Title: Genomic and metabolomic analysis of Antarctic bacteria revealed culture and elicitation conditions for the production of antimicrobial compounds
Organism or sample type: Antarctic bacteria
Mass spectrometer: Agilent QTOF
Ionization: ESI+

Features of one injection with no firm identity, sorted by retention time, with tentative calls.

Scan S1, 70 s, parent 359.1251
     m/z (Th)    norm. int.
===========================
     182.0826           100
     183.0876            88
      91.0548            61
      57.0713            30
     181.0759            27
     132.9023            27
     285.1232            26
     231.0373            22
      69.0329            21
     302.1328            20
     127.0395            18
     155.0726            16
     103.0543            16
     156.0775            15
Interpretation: C22H16N4Na+; most likely C11H8N2 as [2M+Na]+. No structure assigned. This ion alone may not settle the call. Confidence 0.81.
Assigned peaks: 181.0759 = C12H9N2+; 103.0543 = C8H7+; 91.0548 = C7H7+

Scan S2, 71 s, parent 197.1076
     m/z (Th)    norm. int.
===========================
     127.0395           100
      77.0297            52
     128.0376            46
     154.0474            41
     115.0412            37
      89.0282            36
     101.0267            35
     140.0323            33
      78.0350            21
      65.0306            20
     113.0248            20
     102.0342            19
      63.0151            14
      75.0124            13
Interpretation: Best ion formula, uncertain: C13H13N2+. This scan alone may not settle the call. Some main peaks are unassigned, so the spectrum may be mixed.

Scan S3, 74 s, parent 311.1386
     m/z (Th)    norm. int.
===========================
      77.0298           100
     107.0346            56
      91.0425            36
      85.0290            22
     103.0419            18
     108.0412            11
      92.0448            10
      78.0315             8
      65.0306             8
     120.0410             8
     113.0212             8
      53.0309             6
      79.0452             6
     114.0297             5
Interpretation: C18H19N2O3+; most likely C18H18N2O3 as [M+H]+. No structure assigned. Class: Carboxylic acids and derivatives. This scan alone may not settle the call. Confidence 0.93.
Chance of each structure for C18H18N2O3 [M+H]+: cyclo(L-Tyr-Phe), O=C1NC(Cc2ccc(O)cc2)C(=O)NC1Cc1ccccc1 0.30; something else 0.70
Assigned peaks: 85.0290 = C4H5O2+

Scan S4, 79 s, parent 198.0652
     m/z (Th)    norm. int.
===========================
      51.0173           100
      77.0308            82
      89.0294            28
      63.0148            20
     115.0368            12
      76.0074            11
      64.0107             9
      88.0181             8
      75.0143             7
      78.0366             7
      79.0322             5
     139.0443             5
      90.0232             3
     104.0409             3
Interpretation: Best ion formula, uncertain: C11H8N3O+. May be an in-source fragment. Some main peaks are unassigned, so the spectrum may be mixed.

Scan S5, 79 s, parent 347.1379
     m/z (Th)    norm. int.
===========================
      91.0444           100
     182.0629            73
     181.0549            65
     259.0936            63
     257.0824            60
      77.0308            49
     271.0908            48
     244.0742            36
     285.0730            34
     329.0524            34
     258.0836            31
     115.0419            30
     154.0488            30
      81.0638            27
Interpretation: Not annotated.

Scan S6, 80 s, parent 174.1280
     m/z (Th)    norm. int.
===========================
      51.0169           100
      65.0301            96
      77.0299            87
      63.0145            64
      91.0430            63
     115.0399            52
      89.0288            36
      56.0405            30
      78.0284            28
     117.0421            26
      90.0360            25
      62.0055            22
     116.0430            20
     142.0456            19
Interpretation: Best ion formula, uncertain: C12H16N+. Some main peaks are unassigned, so the spectrum may be mixed.

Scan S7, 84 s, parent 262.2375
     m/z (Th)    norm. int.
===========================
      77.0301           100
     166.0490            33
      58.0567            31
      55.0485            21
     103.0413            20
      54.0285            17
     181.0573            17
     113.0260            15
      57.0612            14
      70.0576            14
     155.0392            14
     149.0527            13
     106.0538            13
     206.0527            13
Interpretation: Best ion formula, uncertain: C14H32NO3+. This scan alone may not settle the call. Some main peaks are unassigned, so the spectrum may be mixed.

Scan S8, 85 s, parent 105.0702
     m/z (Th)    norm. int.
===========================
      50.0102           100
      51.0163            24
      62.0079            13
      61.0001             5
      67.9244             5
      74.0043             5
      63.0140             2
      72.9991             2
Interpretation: The ion is C8H9+. Some main peaks are unassigned, so the spectrum may be mixed.

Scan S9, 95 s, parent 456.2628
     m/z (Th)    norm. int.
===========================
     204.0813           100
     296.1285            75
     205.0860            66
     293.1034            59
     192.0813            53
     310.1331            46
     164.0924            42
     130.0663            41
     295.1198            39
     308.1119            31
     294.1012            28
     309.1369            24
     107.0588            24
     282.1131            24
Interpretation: No annotation.

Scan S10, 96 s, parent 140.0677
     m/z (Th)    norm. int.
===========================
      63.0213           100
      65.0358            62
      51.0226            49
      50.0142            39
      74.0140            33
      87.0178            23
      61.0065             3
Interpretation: Best ion formula, uncertain: C5H11NNaO2+. Confidence 0.66.
Chance of each structure for C5H11NO2 [M+Na]+: Isovaline, CCC(C)(N)C(=O)O 0.30; VALINE, CC(C)C(N)C(=O)O 0.04; something else 0.66
Assigned peaks: 51.0226 = C4H3+ (loss of CH8NNaO2)

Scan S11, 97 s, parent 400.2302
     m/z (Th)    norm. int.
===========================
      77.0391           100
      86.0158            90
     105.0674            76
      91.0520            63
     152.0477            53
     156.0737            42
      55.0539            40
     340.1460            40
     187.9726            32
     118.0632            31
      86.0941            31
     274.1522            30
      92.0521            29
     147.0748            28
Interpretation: Fragments with one fitting formula: 147.0748 C5H11N2O3+, 77.0391 C6H5+, 55.0539 C4H7+.

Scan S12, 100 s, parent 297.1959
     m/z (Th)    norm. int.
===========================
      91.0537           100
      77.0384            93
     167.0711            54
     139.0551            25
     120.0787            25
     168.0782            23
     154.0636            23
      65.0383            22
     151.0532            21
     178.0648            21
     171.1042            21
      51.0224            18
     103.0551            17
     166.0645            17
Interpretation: Best ion formula, uncertain: C19H25N2O+. Confidence 0.55.
Assigned peaks: 166.0645 = C12H8N+; 154.0636 = C11H8N+; 151.0532 = C12H7+; 139.0551 = C11H7+; 103.0551 = C8H7+; 91.0537 = C7H7+; 77.0384 = C6H5+; 65.0383 = C5H5+; 51.0224 = C4H3+

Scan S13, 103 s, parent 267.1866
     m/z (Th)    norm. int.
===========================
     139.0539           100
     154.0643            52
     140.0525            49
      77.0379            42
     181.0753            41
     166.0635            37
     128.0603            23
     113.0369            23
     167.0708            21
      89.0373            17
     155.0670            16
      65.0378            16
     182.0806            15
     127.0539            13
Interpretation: Probably not a sample metabolite as such: calcium adduct ion, CaC14H29NO+. Confidence 0.55.

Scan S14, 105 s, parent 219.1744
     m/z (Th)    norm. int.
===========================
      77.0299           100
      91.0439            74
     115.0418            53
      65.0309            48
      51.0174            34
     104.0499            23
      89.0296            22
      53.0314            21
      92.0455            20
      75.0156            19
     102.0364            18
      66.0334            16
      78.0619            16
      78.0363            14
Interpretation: Best ion formula, uncertain: C15H23O+. This scan alone may not settle the call. Some main peaks are unassigned, so the spectrum may be mixed.

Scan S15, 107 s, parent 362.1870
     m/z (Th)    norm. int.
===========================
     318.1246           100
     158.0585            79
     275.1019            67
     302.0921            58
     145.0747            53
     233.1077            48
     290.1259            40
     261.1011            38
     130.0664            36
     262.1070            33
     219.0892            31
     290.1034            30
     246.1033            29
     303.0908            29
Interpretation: Best ion formula, uncertain: C22H24N3O2+. Confidence 0.58.
Assigned peaks: 318.1246 = C19H16N3O2+ (loss of C3H8); 290.1259 = C18H16N3O+ (loss of C4H8O); 261.1011 = C17H13N2O+; 233.1077 = C16H13N2+; 219.0892 = C15H11N2+; 158.0585 = C10H8NO+; 145.0747 = C9H9N2+

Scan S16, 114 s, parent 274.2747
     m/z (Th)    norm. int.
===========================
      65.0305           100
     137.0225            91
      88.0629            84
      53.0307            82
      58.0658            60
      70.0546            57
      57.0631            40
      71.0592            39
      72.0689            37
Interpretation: Best ion formula, uncertain: C16H36NO2+. This scan alone may not settle the call. Some main peaks are unassigned, so the spectrum may be mixed.

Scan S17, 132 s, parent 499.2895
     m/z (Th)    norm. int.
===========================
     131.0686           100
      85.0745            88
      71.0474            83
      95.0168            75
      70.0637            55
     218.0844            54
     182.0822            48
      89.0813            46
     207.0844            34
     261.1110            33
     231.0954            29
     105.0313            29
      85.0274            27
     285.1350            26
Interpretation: Fragments with one fitting formula: 85.0745 C4H9N2+, 70.0637 C4H8N+.

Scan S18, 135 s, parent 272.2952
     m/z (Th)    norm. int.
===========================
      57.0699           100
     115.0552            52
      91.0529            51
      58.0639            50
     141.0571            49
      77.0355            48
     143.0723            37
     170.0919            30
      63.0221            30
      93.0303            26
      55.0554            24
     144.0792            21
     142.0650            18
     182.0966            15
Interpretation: Best ion formula, uncertain: C17H38NO+. This scan alone may not settle the call.

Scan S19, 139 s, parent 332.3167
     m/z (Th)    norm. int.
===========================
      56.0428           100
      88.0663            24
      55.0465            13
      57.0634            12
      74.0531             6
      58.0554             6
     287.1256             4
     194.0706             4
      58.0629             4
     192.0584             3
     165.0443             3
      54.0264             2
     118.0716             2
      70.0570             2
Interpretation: The ion is C19H42NO3+. This scan alone may not settle the call. Some main peaks are unassigned, so the spectrum may be mixed.

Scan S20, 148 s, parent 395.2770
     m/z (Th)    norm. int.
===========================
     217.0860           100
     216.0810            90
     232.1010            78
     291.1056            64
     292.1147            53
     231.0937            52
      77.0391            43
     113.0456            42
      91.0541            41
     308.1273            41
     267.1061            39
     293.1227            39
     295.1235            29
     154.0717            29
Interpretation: Best ion formula, uncertain: C23H39O5+. This scan alone may not settle the call. Some main peaks are unassigned, so the spectrum may be mixed.

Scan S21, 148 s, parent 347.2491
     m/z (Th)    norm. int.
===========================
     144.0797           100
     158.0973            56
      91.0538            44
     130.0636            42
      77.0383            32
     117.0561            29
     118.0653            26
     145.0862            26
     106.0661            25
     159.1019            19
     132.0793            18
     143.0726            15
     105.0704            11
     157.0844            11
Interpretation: Best ion formula, uncertain: C24H31N2+. Confidence 0.57.
Chance of each structure for C24H30N2 [M+H]+: CC1=CC(C)(C)Nc2ccc(C3(C)CC(C)(C)Nc4ccccc43)cc21 0.16; something else 0.84
Assigned peaks: 158.0973 = C11H12N+; 144.0797 = C10H10N+; 132.0793 = C9H10N+; 130.0636 = C9H8N+; 118.0653 = C8H8N+; 106.0661 = C7H8N+; 105.0704 = C8H9+; 91.0538 = C7H7+; 77.0383 = C6H5+

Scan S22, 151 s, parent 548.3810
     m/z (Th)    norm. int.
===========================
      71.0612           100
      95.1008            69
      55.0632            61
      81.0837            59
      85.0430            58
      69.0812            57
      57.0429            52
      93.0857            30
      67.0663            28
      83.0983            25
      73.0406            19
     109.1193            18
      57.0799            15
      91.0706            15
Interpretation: Best ion formula, uncertain: C28H54NO9+. This scan alone may not settle the call. Some main peaks are unassigned, so the spectrum may be mixed.

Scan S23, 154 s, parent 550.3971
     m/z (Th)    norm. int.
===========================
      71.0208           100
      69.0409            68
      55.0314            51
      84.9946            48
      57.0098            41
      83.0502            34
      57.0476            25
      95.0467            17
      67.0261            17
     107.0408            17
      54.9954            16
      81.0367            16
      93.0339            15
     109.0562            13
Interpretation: The ion is C28H56NO9+. This scan alone may not settle the call. Some main peaks are unassigned, so the spectrum may be mixed.

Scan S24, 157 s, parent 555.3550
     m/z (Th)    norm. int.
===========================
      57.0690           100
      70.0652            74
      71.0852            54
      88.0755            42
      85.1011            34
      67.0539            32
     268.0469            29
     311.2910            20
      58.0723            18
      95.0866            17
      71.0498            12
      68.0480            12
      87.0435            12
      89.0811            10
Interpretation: Fragments with one fitting formula: 95.0866 C7H11+, 88.0755 C4H10NO+, 87.0435 C4H7O2+, 85.1011 C6H13+, 71.0852 C5H11+, 70.0652 C4H8N+, 57.0690 C4H9+.

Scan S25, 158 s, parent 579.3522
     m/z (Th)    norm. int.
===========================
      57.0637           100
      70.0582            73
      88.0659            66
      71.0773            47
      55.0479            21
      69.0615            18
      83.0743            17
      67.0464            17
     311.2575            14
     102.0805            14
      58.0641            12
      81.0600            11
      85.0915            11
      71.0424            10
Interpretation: Best ion formula, uncertain: C32H51O9+. This scan alone may not settle the call. Some main peaks are unassigned, so the spectrum may be mixed.

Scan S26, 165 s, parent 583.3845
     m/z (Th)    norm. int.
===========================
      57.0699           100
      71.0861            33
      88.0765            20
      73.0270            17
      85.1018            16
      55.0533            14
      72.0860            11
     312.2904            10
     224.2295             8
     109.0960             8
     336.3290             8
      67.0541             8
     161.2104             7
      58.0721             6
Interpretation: Fragments with one fitting formula: 88.0765 C4H10NO+, 85.1018 C6H13+, 73.0270 C3H5O2+, 71.0861 C5H11+, 57.0699 C4H9+, 55.0533 C4H7+.

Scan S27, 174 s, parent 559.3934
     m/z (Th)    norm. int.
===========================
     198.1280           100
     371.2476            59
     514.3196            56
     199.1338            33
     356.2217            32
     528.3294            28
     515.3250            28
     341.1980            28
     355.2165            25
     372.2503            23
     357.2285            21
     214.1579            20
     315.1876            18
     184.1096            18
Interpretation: Unknown.

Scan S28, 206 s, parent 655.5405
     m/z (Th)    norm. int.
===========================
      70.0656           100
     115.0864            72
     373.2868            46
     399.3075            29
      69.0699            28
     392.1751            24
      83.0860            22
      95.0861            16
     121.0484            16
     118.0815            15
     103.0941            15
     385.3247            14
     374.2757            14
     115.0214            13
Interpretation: Fragments with one fitting formula: 115.0864 C5H11N2O+, 95.0861 C7H11+, 83.0860 C6H11+, 70.0656 C4H8N+, 69.0699 C5H9+.
